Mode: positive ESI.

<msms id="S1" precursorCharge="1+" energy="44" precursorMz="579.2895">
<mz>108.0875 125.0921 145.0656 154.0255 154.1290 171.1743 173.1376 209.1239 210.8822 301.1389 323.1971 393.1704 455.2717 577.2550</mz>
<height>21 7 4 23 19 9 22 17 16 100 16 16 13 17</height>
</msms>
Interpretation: Best ion formula, uncertain: C32H44NaO8+. This ion alone may not settle the call. Retention 447 s.

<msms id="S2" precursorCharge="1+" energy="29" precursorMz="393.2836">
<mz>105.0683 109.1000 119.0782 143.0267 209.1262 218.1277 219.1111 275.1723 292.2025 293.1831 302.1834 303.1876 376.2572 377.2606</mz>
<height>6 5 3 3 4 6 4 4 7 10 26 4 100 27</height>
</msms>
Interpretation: Likely formula C21H33N3O3 ([M+NH4]+, ion C21H37N4O3+). Likely class: Benzene and substituted derivatives. Confidence 0.87. Retention 441 s.
Peaks:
  376.2572 C21H34N3O3+
  293.1831 C16H25N2O3+
  218.1277 C12H16N3O+
  109.1000 C8H13+
  105.0683 C8H9+
Candidates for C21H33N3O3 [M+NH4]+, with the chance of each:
  CC(C)(C)C(=O)Nc1cc(NC(=O)C(C)(C)C)cc(NC(=O)C(C)(C)C)c1, p=0.53
  N-[3,5-bis(2-methylbutanoylamino)phenyl]-2-methylbutanamide, CCC(C)C(=O)Nc1cc(NC(=O)C(C)CC)cc(NC(=O)C(C)CC)c1, p=0.05
  something else, p=0.42

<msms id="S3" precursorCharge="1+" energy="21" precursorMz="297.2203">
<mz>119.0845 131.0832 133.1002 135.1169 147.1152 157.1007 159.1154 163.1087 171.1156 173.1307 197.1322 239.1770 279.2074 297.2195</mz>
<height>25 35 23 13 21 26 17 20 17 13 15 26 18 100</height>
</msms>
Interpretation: Best ion formula, uncertain: C21H29O+. Retention 441 s.

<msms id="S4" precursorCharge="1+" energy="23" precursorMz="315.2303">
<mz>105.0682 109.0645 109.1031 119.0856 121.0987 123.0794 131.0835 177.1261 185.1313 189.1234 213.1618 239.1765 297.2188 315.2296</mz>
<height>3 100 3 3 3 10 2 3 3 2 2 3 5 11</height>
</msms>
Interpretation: Tentatively progesterone, CC(=O)C1CCC2C3CCC4=CC(=O)CCC4(C)C3CCC12C (C21H30O2, [M+H]+). Likely class: Steroids and steroid derivatives. Confidence 0.59. Retention 446 s.
Peaks:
  315.2296 C21H31O2+ precursor
  297.2188 C21H29O+
  123.0794 C8H11O+
  109.0645 C7H9O+
Candidates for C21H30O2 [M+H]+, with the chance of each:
  progesterone, CC(=O)C1CCC2C3CCC4=CC(=O)CCC4(C)C3CCC12C, p=0.59
  C=C1CCC(O)CC1=CC=C1CCCC2(C)C(C(C)=O)CCC12, p=0.08
  CC(=O)C1CCC2C1CCC1(C)C2CCC2=CC(=O)CCC21C, p=0.07
  CC(C)C12CCC3C(CCC4=CC(=O)CCC43C)C1CCC2=O, p=0.04
  something else, p=0.22

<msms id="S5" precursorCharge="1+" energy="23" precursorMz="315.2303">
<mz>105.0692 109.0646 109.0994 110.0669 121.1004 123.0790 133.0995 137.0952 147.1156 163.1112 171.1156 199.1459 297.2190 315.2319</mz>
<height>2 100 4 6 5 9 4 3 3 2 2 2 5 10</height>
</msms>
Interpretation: Tentatively progesterone, CC(=O)C1CCC2C3CCC4=CC(=O)CCC4(C)C3CCC12C (C21H30O2, [M+H]+). Likely class: Steroids and steroid derivatives. Confidence 0.59. Retention 457 s.
Peaks:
  315.2319 C21H31O2+ precursor
  297.2190 C21H29O+
  123.0790 C8H11O+
  121.1004 C9H13+
  109.0646 C7H9O+
Candidates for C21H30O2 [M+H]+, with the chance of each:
  progesterone, CC(=O)C1CCC2C3CCC4=CC(=O)CCC4(C)C3CCC12C, p=0.59
  C=C1CCC(O)CC1=CC=C1CCCC2(C)C(C(C)=O)CCC12, p=0.08
  CC(=O)C1CCC2C1CCC1(C)C2CCC2=CC(=O)CCC21C, p=0.07
  CC(C)C12CCC3C(CCC4=CC(=O)CCC43C)C1CCC2=O, p=0.04
  something else, p=0.22

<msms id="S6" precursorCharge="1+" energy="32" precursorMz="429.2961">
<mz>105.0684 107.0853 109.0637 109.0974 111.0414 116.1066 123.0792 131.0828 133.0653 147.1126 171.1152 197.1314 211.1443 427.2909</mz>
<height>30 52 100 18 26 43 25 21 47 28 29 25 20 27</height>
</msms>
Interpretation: Best ion formula, uncertain: C27H41O4+. A better scan would help confirm this. Retention 451 s.

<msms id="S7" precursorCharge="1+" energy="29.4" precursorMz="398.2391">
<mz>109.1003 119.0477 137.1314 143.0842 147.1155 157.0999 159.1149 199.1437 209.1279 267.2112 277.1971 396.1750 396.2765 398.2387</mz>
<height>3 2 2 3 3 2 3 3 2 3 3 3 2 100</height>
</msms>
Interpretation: Best ion formula, uncertain: C21H33N3NaO3+. This ion alone may not settle the call. Confidence 0.73. Retention 455 s.
Peaks:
  398.2387 C21H33N3NaO3+ precursor
  159.1149 C12H15+
  157.0999 C12H13+
  147.1155 C11H15+
  143.0842 C11H11+
  137.1314 C10H17+
  119.0477 C8H7O+
  109.1003 C8H13+

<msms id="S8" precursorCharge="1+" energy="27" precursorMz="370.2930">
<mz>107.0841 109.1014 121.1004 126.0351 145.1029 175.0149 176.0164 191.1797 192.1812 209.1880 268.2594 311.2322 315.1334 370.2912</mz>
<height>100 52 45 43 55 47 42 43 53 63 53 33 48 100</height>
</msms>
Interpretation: The ion is C21H40NO4+. A better scan would help confirm this. Retention 455 s.

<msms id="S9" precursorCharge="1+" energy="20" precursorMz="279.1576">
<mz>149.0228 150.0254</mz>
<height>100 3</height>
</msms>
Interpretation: Likely formula C16H22O4 ([M+H]+, ion C16H23O4+). Likely class: Benzene and substituted derivatives. Confidence 0.78. Retention 440 s.
Peaks:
  149.0228 C8H5O3+
Candidates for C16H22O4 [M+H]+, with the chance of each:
  Dibutyl phthalate, CCCCOC(=O)c1ccccc1C(=O)OCCCC, p=0.31
  Diisobutyl phthalate, CC(C)COC(=O)c1ccccc1C(=O)OCC(C)C, p=0.04
  Octyl hydrogen phthalate, CCCCCCCCOC(=O)c1ccccc1C(=O)O, p=0.03
  something else, p=0.62

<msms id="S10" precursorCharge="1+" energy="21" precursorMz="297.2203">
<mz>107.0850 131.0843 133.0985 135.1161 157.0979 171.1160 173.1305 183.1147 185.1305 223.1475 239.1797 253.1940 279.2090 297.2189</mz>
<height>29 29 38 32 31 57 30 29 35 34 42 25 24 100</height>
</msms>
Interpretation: Best ion formula, uncertain: C21H29O+. Confidence 0.57. Retention 458 s.
Peaks:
  297.2189 C21H29O+ precursor
  279.2090 C21H27+
  253.1940 C19H25+
  223.1475 C17H19+
  185.1305 C14H17+
  183.1147 C14H15+
  173.1305 C13H17+
  171.1160 C13H15+
  135.1161 C10H15+
  131.0843 C10H11+
  107.0850 C8H11+

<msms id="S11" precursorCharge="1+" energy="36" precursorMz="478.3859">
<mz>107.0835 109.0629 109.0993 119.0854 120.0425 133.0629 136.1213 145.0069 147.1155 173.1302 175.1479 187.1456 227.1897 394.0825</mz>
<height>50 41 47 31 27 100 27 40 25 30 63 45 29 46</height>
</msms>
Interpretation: Best ion formula, uncertain: C29H52NO4+. A better scan would help confirm this. Much of the strong signal is not assigned to this ion. Retention 440 s.

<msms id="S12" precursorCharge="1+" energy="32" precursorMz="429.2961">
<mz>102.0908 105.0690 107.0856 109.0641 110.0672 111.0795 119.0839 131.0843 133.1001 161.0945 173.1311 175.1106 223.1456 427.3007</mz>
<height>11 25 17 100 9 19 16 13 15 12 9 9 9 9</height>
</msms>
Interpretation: Best ion formula, uncertain: C27H41O4+. A better scan would help confirm this. Confidence 0.71. Retention 461 s.
Peaks:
  175.1106 C12H15O+
  173.1311 C13H17+
  161.0945 C11H13O+
  133.1001 C10H13+
  131.0843 C10H11+
  119.0839 C9H11+
  111.0795 C7H11O+
  109.0641 C7H9O+
  107.0856 C8H11+
  105.0690 C8H9+

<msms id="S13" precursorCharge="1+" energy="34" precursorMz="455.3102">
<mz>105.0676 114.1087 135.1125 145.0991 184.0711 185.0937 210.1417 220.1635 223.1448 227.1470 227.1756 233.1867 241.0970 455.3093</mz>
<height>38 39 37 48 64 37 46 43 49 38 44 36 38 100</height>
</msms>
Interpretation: By mass alone: 135.1125 C5H15N2O2+. Retention 443 s.

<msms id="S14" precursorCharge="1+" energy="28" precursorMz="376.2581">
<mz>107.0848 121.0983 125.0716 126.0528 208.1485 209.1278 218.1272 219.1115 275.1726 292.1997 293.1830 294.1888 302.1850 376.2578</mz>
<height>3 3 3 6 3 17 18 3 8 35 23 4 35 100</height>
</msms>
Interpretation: Tentatively CC(C)(C)C(=O)Nc1cc(NC(=O)C(C)(C)C)cc(NC(=O)C(C)(C)C)c1 (C21H33N3O3, [M+H]+). Likely class: Benzene and substituted derivatives. Confidence 0.51. Retention 437 s.
Peaks:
  376.2578 C21H34N3O3+ precursor
  302.1850 C17H24N3O2+
  293.1830 C16H25N2O3+
  292.1997 C16H26N3O2+
  275.1726 C16H23N2O2+
  219.1115 C12H15N2O2+
  218.1272 C12H16N3O+
  209.1278 C11H17N2O2+
  107.0848 C8H11+
Candidates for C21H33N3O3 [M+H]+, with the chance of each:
  CC(C)(C)C(=O)Nc1cc(NC(=O)C(C)(C)C)cc(NC(=O)C(C)(C)C)c1, p=0.51
  something else, p=0.49

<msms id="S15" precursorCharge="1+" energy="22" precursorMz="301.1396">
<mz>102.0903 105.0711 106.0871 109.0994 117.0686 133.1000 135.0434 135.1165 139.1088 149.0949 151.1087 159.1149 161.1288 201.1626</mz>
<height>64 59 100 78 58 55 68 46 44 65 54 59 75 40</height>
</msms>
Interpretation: By mass alone: 149.0949 C10H13O+, 135.1165 C10H15+, 133.1000 C10H13+, 117.0686 C9H9+. Retention 454 s.

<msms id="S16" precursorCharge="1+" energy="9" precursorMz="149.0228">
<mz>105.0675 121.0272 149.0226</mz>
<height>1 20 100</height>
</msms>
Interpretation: The ion is C8H5O3+. A better scan would help confirm this. Confidence 0.96. Retention 454 s.
Peaks:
  149.0226 C8H5O3+ precursor
  121.0272 C7H5O2+

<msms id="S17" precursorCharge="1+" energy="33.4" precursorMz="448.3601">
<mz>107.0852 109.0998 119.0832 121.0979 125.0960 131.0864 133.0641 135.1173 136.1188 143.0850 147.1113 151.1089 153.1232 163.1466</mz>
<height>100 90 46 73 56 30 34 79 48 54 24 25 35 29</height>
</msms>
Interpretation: By mass alone: 163.1466 C12H19+, 147.1113 C6H15N2O2+, 143.0850 C11H11+, 125.0960 C8H13O+, 109.0998 C8H13+, 107.0852 C8H11+. Retention 438 s.

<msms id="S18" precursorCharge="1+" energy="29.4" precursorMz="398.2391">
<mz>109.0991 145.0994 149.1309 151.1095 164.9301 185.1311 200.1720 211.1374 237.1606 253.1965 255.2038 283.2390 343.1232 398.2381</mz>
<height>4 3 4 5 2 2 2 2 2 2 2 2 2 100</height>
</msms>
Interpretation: Tentatively CC(C)(C)C(=O)Nc1cc(NC(=O)C(C)(C)C)cc(NC(=O)C(C)(C)C)c1 (C21H33N3O3, [M+Na]+). Likely class: Benzene and substituted derivatives. This ion alone may not settle the call. Confidence 0.61. Retention 440 s.
Peaks:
  398.2381 C21H33N3NaO3+ precursor
  255.2038 C12H28N2NaO2+
  185.1311 C14H17+
  151.1095 C8H13N3+•
  149.1309 C11H17+
  145.0994 C11H13+

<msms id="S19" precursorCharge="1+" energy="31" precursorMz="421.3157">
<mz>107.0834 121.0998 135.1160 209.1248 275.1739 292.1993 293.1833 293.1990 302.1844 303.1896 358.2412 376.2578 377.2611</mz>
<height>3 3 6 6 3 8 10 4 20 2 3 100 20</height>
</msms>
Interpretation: Precursor loses C2H7N to 376.2578. By mass alone: 135.1160 C10H15+. Candidate ion formulas, none certain: C23H41N4O3+ 0.11. Retention 446 s.

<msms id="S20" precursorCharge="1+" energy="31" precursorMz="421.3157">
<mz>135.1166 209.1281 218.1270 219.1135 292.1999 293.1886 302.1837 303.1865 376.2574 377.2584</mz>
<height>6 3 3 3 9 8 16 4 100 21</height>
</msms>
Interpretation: Precursor loses C2H7N to 376.2574. By mass alone: 135.1166 C10H15+. Candidate ion formulas, none certain: C23H41N4O3+ 0.16. Retention 437 s.

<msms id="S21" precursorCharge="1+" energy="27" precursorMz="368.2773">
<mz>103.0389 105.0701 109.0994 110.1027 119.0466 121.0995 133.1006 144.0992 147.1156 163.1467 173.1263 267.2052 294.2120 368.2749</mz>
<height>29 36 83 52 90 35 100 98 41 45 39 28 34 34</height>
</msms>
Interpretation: The ion is C21H38NO4+. Much of the strong signal is not assigned to this ion. Retention 443 s.

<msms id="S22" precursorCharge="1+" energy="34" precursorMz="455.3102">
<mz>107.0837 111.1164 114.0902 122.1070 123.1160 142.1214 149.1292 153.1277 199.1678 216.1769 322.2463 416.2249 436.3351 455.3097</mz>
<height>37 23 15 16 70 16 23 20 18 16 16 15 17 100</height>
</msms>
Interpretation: By mass alone: 123.1160 C9H15+, 111.1164 C8H15+. Retention 455 s.

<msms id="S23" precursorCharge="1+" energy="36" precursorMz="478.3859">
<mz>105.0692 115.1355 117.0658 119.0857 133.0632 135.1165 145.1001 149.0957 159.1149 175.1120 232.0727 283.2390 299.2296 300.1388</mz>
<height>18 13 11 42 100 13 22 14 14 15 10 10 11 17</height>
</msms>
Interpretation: Best ion formula, uncertain: C29H52NO4+. A better scan would help confirm this. Confidence 0.85. Retention 454 s.
Peaks:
  159.1149 C12H15+
  149.0957 C10H13O+
  145.1001 C11H13+
  135.1165 C10H15+
  133.0632 C9H9O+
  119.0857 C9H11+
  105.0692 C8H9+
Candidates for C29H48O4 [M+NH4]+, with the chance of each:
  Lexacalcitol, C=C1C(=CC=C2CCCC3(C)C2CCC3C(C)OCCCC(O)(CC)CC)CC(O)CC1O, p=0.07
  COCC(C)CCC1(OC)OC2CC3C4CC=C5CC(O)CCC5(C)C4CCC3(C)C2C1C, p=0.05
  something else, p=0.88

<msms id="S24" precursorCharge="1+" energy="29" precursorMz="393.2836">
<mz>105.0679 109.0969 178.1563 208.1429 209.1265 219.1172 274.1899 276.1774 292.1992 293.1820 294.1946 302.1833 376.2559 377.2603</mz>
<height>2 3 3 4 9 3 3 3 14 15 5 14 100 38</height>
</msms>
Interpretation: Likely formula C21H33N3O3 ([M+NH4]+, ion C21H37N4O3+). Likely class: Benzene and substituted derivatives. Confidence 0.87. Retention 455 s.
Peaks:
  376.2559 C21H34N3O3+
  294.1946 C19H24N3+
  292.1992 C16H26N3O2+
  209.1265 C11H17N2O2+
Candidates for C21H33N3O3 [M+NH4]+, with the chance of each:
  CC(C)(C)C(=O)Nc1cc(NC(=O)C(C)(C)C)cc(NC(=O)C(C)(C)C)c1, p=0.53
  N-[3,5-bis(2-methylbutanoylamino)phenyl]-2-methylbutanamide, CCC(C)C(=O)Nc1cc(NC(=O)C(C)CC)cc(NC(=O)C(C)CC)c1, p=0.05
  something else, p=0.42

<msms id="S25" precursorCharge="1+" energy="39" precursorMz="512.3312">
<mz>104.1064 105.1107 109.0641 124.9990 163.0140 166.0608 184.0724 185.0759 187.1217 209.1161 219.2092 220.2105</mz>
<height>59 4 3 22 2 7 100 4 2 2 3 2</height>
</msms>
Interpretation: Tentatively the lipid LPC 16:0;O (C24H50NO8P, [M+H]+). Confidence 0.95. Retention 444 s.
Peaks:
  184.0724 C5H15NO4P+
  166.0608 C5H13NO3P+
  124.9990 C2H6O4P+
  104.1064 C5H14NO+

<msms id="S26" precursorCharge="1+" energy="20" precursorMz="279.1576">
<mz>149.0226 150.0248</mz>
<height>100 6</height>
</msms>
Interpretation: Likely formula C16H22O4 ([M+H]+, ion C16H23O4+). Likely class: Benzene and substituted derivatives. Confidence 0.71. Retention 454 s.
Peaks:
  149.0226 C8H5O3+
Candidates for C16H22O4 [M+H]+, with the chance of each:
  Dibutyl phthalate, CCCCOC(=O)c1ccccc1C(=O)OCCCC, p=0.30
  Diisobutyl phthalate, CC(C)COC(=O)c1ccccc1C(=O)OCC(C)C, p=0.04
  Octyl hydrogen phthalate, CCCCCCCCOC(=O)c1ccccc1C(=O)O, p=0.04
  something else, p=0.62

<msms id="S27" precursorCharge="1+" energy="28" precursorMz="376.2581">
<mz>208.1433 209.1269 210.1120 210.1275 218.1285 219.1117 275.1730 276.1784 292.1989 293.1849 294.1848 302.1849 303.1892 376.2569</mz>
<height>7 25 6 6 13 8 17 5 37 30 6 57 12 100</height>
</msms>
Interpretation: Tentatively CC(C)(C)C(=O)Nc1cc(NC(=O)C(C)(C)C)cc(NC(=O)C(C)(C)C)c1 (C21H33N3O3, [M+H]+). Likely class: Benzene and substituted derivatives. Confidence 0.52. Retention 446 s.
Peaks:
  376.2569 C21H34N3O3+ precursor
  302.1849 C17H24N3O2+
  293.1849 C16H25N2O3+
  275.1730 C16H23N2O2+
  219.1117 C12H15N2O2+
  218.1285 C14H18O2+•
  210.1120 C11H16NO3+
  209.1269 C11H17N2O2+
  208.1433 C11H18N3O+
Candidates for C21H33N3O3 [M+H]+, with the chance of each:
  CC(C)(C)C(=O)Nc1cc(NC(=O)C(C)(C)C)cc(NC(=O)C(C)(C)C)c1, p=0.52
  something else, p=0.48

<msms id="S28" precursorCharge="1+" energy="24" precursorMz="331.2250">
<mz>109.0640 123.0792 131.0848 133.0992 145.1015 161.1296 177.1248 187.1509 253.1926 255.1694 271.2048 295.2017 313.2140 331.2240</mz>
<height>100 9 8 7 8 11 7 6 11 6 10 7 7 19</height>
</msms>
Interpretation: Tentatively hydroxyprogesterone, CC(=O)C1(O)CCC2C3CCC4=CC(=O)CCC4(C)C3CCC21C (C21H30O3, [M+H]+). Likely class: Steroids and steroid derivatives. Confidence 0.53. Retention 440 s.
Peaks:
  331.2240 C21H31O3+ precursor
  313.2140 C21H29O2+
  271.2048 C19H27O+
  253.1926 C19H25+
  131.0848 C10H11+
  123.0792 C8H11O+
  109.0640 C7H9O+
Candidates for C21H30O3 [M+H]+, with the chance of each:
  hydroxyprogesterone, CC(=O)C1(O)CCC2C3CCC4=CC(=O)CCC4(C)C3CCC21C, p=0.53
  16alpha-hydroxyprogesterone, CC(=O)C1C(O)CC2C3CCC4=CC(=O)CCC4(C)C3CCC21C, p=0.11
  CC(=O)C1CCC2(O)C3CCC4=CC(=O)CCC4(C)C3CCC12C, p=0.05
  CC(=O)C1(O)CC(C)C2C3CCC4=CC(=O)CCC4C3CCC21C, p=0.05
  15beta-Hydroxyprogesterone, CC(=O)C1CC(O)C2C3CCC4=CC(=O)CCC4(C)C3CCC12C, p=0.03
  something else, p=0.23

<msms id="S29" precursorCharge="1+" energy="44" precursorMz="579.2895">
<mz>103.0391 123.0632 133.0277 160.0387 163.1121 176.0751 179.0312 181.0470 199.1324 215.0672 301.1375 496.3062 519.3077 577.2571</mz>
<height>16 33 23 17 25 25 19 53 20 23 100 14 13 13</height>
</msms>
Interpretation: The ion is C32H44NaO8+. This ion alone may not settle the call. Retention 438 s.

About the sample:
Source: Homo sapiens
Instrument: Agilent 6550 QTOF
Method: RPLC positive mode
Material: follicular fluid
Clinical group: unexplained infertility
Sample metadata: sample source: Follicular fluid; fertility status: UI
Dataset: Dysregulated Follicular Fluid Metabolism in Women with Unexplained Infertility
